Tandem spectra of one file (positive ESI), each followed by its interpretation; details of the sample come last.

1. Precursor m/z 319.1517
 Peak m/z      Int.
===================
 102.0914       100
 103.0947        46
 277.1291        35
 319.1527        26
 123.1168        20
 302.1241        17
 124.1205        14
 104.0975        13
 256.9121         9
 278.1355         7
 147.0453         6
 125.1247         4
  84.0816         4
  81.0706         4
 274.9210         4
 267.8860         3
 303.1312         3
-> Ion formula probably C14H19N6O3+. This scan alone may not settle the call. Confidence 0.75. tR 1.8 min.
Peak assignments: 102.0914 = C5H12NO+; 123.1168 = C9H15+ (C5H4N6O3 lost); 277.1291 = C13H17N4O3+ (CH2N2 lost); 302.1241 = C14H16N5O3+ (NH3 lost); 319.1527 = C14H19N6O3+ (precursor)

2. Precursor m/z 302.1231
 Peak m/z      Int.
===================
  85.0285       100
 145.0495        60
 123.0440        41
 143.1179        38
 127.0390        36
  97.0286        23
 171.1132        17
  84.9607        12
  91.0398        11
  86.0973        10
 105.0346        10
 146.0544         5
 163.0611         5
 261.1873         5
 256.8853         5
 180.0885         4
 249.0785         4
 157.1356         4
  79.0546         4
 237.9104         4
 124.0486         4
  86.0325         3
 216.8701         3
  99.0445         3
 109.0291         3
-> Tentatively Benzoyl-beta-D-glucoside, O=C(OC1OC(CO)C(O)C(O)C1O)c1ccccc1 or a related isomer (C13H16O7, [M+NH4]+). Class: Organooxygen compounds. Confidence 0.61. tR 1.8 min.
Peak assignments: 79.0546 = C6H7+; 85.0285 = C4H5O2+; 91.0398 = C3H7O3+; 97.0286 = C5H5O2+; 123.0440 = C7H7O2+ (C6H13NO5 lost); 127.0390 = C6H7O3+ (C7H13NO4 lost); 145.0495 = C6H9O4+ (C7H11NO3 lost); 163.0611 = C6H11O5+ (C7H9NO2 lost)
Possible structures for C13H16O7 [M+NH4]+ (probability): Benzoyl-beta-D-glucoside, O=C(OC1OC(CO)C(O)C(O)C1O)c1ccccc1 0.61; Helicin, O=Cc1ccccc1OC1OC(CO)C(O)C(O)C1O 0.04; none of these 0.35

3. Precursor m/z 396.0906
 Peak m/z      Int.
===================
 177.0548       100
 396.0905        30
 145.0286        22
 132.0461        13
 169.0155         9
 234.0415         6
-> Tentatively DIMBOA + O-Hex, COc1ccc2c(c1)OC(OC1OC(CO)C(O)C(O)C1O)C(=O)N2O or a related isomer (C15H19NO10, [M+Na]+). This scan alone may not settle the call. Confidence 0.63. tR 1.8 min.
Peak assignments: 145.0286 = C9H5O2+; 177.0548 = C10H9O3+; 396.0905 = C15H19NNaO10+ (precursor)
Possible structures for C15H19NO10 [M+Na]+ (probability): DIMBOA + O-Hex, COc1ccc2c(c1)OC(OC1OC(CO)C(O)C(O)C1O)C(=O)N2O 0.63; COc1ccc2c(c1)OC(O)C(=O)N2OC1OC(CO)C(O)C(O)C1O 0.03; none of these 0.34

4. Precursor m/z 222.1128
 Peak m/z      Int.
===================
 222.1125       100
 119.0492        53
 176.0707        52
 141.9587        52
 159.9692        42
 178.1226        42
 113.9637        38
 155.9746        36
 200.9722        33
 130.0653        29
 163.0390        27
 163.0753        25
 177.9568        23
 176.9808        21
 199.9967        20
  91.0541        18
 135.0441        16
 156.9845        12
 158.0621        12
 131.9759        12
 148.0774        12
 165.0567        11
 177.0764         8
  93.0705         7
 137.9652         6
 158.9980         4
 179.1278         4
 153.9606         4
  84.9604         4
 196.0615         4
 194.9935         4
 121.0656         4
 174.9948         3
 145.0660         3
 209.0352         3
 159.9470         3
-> Composition C12H16NO3+; not identified further. tR 1.8 min.

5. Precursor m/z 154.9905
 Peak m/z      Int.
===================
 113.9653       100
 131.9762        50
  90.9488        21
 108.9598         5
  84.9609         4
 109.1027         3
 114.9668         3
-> Likely inorganic or metal-containing ion. Confidence 0.80. tR 1.8 min.

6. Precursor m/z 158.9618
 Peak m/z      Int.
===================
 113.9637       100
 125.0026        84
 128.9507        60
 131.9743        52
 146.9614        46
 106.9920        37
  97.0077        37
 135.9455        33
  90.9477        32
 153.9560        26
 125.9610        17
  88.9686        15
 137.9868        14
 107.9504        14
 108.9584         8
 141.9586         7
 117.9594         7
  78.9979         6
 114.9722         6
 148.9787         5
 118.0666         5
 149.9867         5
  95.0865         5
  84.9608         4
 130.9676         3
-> Likely inorganic or metal-containing ion. Confidence 0.80. tR 1.8 min.

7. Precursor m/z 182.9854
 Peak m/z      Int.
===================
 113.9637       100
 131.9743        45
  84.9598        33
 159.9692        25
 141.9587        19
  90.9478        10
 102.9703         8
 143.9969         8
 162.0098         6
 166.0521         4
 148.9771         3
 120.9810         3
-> Likely inorganic or metal-containing ion. Confidence 0.80. tR 1.8 min.

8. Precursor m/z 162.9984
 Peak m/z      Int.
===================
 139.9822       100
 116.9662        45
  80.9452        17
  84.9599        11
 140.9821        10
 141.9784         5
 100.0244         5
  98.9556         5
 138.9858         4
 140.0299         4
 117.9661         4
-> Likely inorganic or metal-containing ion. Confidence 0.80. tR 1.8 min.

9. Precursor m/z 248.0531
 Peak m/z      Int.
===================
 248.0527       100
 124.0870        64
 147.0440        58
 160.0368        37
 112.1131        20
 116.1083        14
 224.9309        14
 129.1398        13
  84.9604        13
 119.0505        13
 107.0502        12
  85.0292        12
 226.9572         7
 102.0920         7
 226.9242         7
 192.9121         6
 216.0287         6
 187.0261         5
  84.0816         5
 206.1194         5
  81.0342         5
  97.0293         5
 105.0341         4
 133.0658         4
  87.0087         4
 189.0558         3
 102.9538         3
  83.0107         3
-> Composition C10H11NNaO5+; not identified further. This ion alone may not settle the call. tR 1.8 min.

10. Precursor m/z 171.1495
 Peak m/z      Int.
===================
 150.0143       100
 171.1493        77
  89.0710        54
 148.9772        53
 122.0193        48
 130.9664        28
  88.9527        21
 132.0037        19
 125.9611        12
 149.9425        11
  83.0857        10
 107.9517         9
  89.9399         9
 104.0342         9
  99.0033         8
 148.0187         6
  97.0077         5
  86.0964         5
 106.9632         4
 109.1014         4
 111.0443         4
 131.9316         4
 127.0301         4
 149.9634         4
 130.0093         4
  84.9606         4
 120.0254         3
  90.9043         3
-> Ion formula probably C9H19N2O+. This spectrum alone may not be enough to confirm it. Some main peaks are unassigned, so the spectrum may be mixed. tR 1.9 min.

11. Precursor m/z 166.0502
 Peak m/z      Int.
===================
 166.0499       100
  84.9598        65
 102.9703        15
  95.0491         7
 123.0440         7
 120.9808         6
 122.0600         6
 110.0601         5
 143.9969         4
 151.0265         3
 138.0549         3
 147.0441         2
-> Composition C8H8NO3+; not identified further. Possibly formed in the source. tR 1.9 min.

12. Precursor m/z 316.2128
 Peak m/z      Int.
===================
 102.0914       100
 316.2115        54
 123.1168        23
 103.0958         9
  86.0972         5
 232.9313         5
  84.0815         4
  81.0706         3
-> Likely formula C16H29NO5 ([M+H]+, ion C16H30NO5+). Class: Fatty Acyls. Confidence 0.90. tR 1.9 min.
Peak assignments: 86.0972 = C5H12N+; 102.0914 = C5H12NO+; 123.1168 = C9H15+ (C7H15NO5 lost); 316.2115 = C16H30NO5+ (precursor)
Possible structures for C16H29NO5 [M+H]+ (probability): COC(=O)CCC(=O)OCCN1C(C)(C)CC(O)CC1(C)C 0.11; CC1(C)CC(OC(=O)CCCC(=O)O)CC(C)(C)N1CCO (in silico) 0.03; COC(=O)CCC(=O)OC1CC(C)(C)N(CCO)C(C)(C)C1 (in silico) 0.03; none of these 0.83

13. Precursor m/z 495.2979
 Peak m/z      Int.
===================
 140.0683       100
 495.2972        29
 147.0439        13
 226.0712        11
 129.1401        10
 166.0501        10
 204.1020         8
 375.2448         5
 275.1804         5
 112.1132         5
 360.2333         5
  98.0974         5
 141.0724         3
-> Ion formula probably C28H39N4O4+. This scan alone may not settle the call. tR 1.9 min.

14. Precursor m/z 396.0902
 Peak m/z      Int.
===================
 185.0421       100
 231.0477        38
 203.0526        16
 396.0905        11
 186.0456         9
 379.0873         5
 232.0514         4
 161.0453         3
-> [M+Na]+ of C15H19NO10; probably DIMBOA + O-Hex, COc1ccc2c(c1)OC(OC1OC(CO)C(O)C(O)C1O)C(=O)N2O or a near isomer. Confidence 0.86. tR 2.0 min.
Peak assignments: 185.0421 = C6H10NaO5+; 203.0526 = C6H12NaO6+ (C9H7NO4 lost); 231.0477 = C7H12NaO7+ (C8H7NO3 lost); 396.0905 = C15H19NNaO10+ (precursor)
Possible structures for C15H19NO10 [M+Na]+ (probability): DIMBOA + O-Hex, COc1ccc2c(c1)OC(OC1OC(CO)C(O)C(O)C1O)C(=O)N2O 0.86; none of these 0.14

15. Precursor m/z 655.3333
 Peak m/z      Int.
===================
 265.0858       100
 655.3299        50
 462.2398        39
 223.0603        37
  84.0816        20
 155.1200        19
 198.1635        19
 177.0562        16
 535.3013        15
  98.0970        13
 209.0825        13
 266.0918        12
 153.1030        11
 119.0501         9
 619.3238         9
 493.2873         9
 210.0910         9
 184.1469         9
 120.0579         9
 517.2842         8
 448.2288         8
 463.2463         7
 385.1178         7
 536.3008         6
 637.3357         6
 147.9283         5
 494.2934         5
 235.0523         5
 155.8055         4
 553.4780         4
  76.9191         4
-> Fragments with one fitting formula: 153.1030 C8H13N2O+, 98.0970 C6H12N+, 84.0816 C5H10N+. Often a marker: 84.0816 (lysine or pipecolate immonium); isomers are possible. tR 2.1 min.

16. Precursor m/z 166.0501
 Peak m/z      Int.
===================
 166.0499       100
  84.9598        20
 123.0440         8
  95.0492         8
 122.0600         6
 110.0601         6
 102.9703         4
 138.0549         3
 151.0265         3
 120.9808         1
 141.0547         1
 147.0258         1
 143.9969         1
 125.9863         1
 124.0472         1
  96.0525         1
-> Composition C8H8NO3+; not identified further. Possibly formed in the source. Confidence 0.98. tR 2.1 min.
Peak assignments: 95.0492 = C6H7O+ (C2HNO2 lost); 110.0601 = C6H8NO+ (C2O2 lost); 122.0600 = C7H8NO+ (CO2 lost); 123.0440 = C7H7O2+ (HNCO lost); 138.0549 = C7H8NO2+ (CO lost); 151.0265 = C7H5NO3+•; 166.0499 = C8H8NO3+ (precursor)

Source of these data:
Species: Zea mays
Acquired on: Q-Exactive
Preparation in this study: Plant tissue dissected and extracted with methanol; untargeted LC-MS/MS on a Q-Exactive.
Material: corn plant tissue
Extract: methanol
Treatment: untreated control
Study: Corn-Bacillus Interaction V
